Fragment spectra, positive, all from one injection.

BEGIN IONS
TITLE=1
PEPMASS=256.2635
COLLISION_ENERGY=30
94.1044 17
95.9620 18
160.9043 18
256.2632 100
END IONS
Tentative composition C16H34NO+. RT 694 s.

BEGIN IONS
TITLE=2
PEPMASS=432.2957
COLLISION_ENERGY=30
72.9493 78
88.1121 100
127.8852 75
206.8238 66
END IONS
Tentative composition C22H42NO7+. A better scan would help confirm this. Some main peaks are unassigned, so the spectrum may be mixed. The spectrum may be mixed. RT 694 s.

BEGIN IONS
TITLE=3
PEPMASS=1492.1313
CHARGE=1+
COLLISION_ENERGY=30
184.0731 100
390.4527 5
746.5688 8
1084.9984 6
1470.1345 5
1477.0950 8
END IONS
Likely the lipid PC 33:1 (C41H80NO8P, [2M+H]+). Another ion of the same compound would help confirm this. RT 694 s.
Peak assignments: 184.0731 C5H15NO4P+

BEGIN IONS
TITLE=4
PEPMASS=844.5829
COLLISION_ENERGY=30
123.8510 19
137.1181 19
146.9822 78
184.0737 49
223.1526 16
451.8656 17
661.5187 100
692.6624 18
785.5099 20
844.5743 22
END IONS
Tentative composition C47H84NNaO8P+. RT 694 s.
Peak assignments: 146.9822 C2H5NaO4P+ | 661.5187 C44H69O4+ | 785.5099 C44H75NaO8P+ | 844.5743 precursor

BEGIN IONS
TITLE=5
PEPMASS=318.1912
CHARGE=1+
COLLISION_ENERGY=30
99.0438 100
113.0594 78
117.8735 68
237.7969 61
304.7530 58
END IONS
The ion is C15H28NO6+. A better scan would help confirm this. Some main peaks are unassigned, so the spectrum may be mixed. RT 695 s.

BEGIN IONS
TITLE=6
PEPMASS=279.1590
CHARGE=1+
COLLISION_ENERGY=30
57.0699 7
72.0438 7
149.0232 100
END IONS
Tentatively Dibutyl phthalate, CCCCOC(=O)c1ccccc1C(=O)OCCCC or a related isomer (C16H22O4, [M+H]+). Likely class: Benzene and substituted derivatives. RT 695 s.
Possible structures for C16H22O4 [M+H]+ (probability): Dibutyl phthalate, CCCCOC(=O)c1ccccc1C(=O)OCCCC 0.43 | Diisobutyl phthalate, CC(C)COC(=O)c1ccccc1C(=O)OCC(C)C 0.09 | Octyl hydrogen phthalate, CCCCCCCCOC(=O)c1ccccc1C(=O)O 0.07 | MEHP, CCCCC(CC)COC(=O)c1ccccc1C(=O)O 0.04 | not listed 0.37
Peak assignments: 57.0699 C4H9+ | 149.0232 C8H5O3+

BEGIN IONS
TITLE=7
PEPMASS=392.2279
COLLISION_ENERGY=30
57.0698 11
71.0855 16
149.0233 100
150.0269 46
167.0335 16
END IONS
Tentative composition C18H34NO8+. This spectrum alone may not be enough to confirm it. The spectrum may be mixed. RT 695 s.
Peak assignments: 57.0698 C4H9+ | 71.0855 C5H11+ | 149.0233 C8H5O3+ | 167.0335 C8H7O4+

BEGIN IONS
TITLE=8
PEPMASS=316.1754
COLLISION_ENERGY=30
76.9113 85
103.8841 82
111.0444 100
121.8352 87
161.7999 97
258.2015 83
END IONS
Tentative composition C15H26NO6+. Another ion of the same compound would help confirm this. Some main peaks are unassigned, so the spectrum may be mixed. The spectrum may be mixed. RT 695 s.

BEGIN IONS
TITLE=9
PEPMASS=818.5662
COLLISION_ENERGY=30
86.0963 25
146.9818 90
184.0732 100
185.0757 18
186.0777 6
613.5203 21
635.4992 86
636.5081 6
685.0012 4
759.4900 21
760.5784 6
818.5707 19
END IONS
Tentative composition C45H82NNaO8P+. Likely class: Glycerophospholipids. RT 696 s.
Peak assignments: 86.0963 C5H12N+ | 146.9818 C2H5NaO4P+ | 613.5203 C43H67NO+• | 636.5081 C36H72NNaO4P+ | 759.4900 C42H73NaO8P+ | 818.5707 precursor

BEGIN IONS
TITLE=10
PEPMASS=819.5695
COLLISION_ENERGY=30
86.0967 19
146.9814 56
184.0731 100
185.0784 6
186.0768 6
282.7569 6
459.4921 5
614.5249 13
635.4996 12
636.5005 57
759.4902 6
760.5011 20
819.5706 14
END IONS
Tentative composition C45H82NNaO8P+. What was isolated is the M+1 isotope of that ion. RT 696 s.

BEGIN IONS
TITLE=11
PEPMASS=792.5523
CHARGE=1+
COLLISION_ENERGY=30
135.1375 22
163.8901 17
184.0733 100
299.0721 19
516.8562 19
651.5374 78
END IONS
The ion is C43H80NNaO8P+. Another ion of the same compound would help confirm this. RT 696 s.

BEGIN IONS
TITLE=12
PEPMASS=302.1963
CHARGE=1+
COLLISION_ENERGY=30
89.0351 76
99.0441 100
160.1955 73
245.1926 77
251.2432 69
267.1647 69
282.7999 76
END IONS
Tentative composition C15H28NO5+. Some main peaks are unassigned, so the spectrum may be mixed. RT 696 s.

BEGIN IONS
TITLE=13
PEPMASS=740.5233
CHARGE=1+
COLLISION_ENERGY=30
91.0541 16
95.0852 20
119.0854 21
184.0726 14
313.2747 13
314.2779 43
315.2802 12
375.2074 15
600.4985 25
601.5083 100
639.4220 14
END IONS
C41H75NO8P+; most likely C41H74NO8P as [M+H]+. No structure assigned. RT 697 s.
Peak assignments: 91.0541 C7H7+ | 95.0852 C7H11+ | 119.0854 C9H11+ | 184.0726 C5H15NO4P+ | 375.2074 C22H32O3P+ | 600.4985 C38H66NO4+

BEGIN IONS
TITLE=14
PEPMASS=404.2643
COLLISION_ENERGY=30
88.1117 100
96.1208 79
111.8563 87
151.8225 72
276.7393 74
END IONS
Tentative composition C20H38NO7+. Another ion of the same compound would help confirm this. Some main peaks are unassigned, so the spectrum may be mixed. RT 698 s.

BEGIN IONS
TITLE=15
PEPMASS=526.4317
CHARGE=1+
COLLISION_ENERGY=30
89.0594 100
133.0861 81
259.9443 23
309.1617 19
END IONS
Tentative composition C27H60NO8+. A better scan would help confirm this. RT 698 s.

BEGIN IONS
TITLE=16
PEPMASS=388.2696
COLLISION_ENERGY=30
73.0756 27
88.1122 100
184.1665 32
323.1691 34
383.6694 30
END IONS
Tentative composition C20H38NO6+. Another ion of the same compound would help confirm this. Some main peaks are unassigned, so the spectrum may be mixed. The spectrum may be mixed. RT 698 s.

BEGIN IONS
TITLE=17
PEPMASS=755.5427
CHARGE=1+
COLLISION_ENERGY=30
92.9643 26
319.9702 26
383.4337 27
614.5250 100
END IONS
Tentative composition C42H77NO8P+. RT 698 s.

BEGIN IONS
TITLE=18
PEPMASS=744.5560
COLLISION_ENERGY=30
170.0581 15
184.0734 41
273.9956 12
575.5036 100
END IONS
C41H79NO8P+; most likely C41H78NO8P as [M+H]+. No structure assigned. RT 699 s.
Possible structures for C41H78NO8P [M+H]+ (probability): CCCCCC=CCC=CCCCCCCCC(=O)OCC(COP(=O)(O)OCCN(C)C)OC(=O)CCCCCCCCCCCCCCC 0.08 | CCCCCC=CCC=CCCCCCCCCCC(=O)OC(COC(=O)CCCCCCCCCCCCC)COP(=O)(O)OCCN(C)C 0.06 | CCCCCC=CCC=CCCCCCCCCCC(=O)OCC(COP(=O)(O)OCCN(C)C)OC(=O)CCCCCCCCCCCCC 0.06 | CCCCCC=CCC=CCCCCCCCC(=O)OC(COC(=O)CCCCCCCCCCCCCCC)COP(=O)(O)OCCN(C)C 0.04 | not listed 0.76
Peak assignments: 170.0581 C4H13NO4P+ | 184.0734 C5H15NO4P+ | 575.5036 C37H67O4+

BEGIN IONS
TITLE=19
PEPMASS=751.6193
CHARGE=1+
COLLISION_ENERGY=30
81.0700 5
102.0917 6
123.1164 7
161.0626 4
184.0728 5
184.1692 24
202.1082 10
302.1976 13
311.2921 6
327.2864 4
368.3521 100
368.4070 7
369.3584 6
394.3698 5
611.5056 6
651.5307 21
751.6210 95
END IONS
By mass alone: 123.1164 C9H15+, 81.0700 C6H9+. RT 699 s.

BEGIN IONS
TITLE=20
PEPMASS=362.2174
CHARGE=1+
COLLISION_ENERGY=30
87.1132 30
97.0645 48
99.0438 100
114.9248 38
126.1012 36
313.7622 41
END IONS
Tentative composition C17H32NO7+. A better scan would help confirm this. RT 699 s.
Possible structures for C17H28O7 [M+NH4]+ (probability): [6-oxo-6-(2-prop-2-enoyloxyethoxy)hexyl] 6-hydroxyhexanoate, C=CC(=O)OCCOC(=O)CCCCCOC(=O)CCCCCO 0.15 | not listed 0.85
Peak assignments: 97.0645 C6H9O+ | 99.0438 C5H7O2+

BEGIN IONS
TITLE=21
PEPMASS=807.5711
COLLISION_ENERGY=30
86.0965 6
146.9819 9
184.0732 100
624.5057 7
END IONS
Tentative composition C44H82NNaO8P+. What was isolated is the M+1 isotope of that ion. RT 699 s.

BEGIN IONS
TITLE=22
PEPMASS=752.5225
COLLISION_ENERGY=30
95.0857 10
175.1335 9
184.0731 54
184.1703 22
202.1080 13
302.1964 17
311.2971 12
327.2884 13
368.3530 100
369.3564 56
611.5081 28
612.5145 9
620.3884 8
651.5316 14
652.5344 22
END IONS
Tentative composition C42H75NO8P+. The spectrum may be mixed. RT 700 s.

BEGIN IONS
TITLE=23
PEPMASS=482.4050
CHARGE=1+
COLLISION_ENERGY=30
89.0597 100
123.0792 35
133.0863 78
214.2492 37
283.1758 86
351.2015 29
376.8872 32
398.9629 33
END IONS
The ion is C25H56NO7+. A better scan would help confirm this. RT 700 s.

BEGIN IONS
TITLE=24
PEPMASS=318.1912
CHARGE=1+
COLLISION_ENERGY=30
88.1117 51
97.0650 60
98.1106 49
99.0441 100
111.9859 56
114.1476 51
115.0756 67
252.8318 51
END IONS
The ion is C15H28NO6+. A better scan would help confirm this. RT 701 s.
Peak assignments: 88.1117 C5H14N+ | 97.0650 C6H9O+ | 99.0441 C5H7O2+ | 115.0756 C6H11O2+

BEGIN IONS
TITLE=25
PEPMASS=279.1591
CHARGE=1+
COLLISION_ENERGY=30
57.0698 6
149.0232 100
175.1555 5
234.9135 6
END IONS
Tentatively Diisobutyl phthalate, CC(C)COC(=O)c1ccccc1C(=O)OCC(C)C or a related isomer (C16H22O4, [M+H]+). RT 701 s.
Possible structures for C16H22O4 [M+H]+ (probability): Dibutyl phthalate, CCCCOC(=O)c1ccccc1C(=O)OCCCC 0.30 | Diisobutyl phthalate, CC(C)COC(=O)c1ccccc1C(=O)OCC(C)C 0.17 | Octyl hydrogen phthalate, CCCCCCCCOC(=O)c1ccccc1C(=O)O 0.03 | not listed 0.50
Peak assignments: 57.0698 C4H9+ | 149.0232 C8H5O3+

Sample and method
Organism or sample type: Caenorhabditis elegans
Instrument: Thermo Orbitrap ID-X Tribrid
Medium: NGM plates with OP50, 51 mM NaCl
Time: day 1 adult
Method: positive mode lipidomics, C18
Genotype: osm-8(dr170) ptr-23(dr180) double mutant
Material: whole worms (day 1 adults)
This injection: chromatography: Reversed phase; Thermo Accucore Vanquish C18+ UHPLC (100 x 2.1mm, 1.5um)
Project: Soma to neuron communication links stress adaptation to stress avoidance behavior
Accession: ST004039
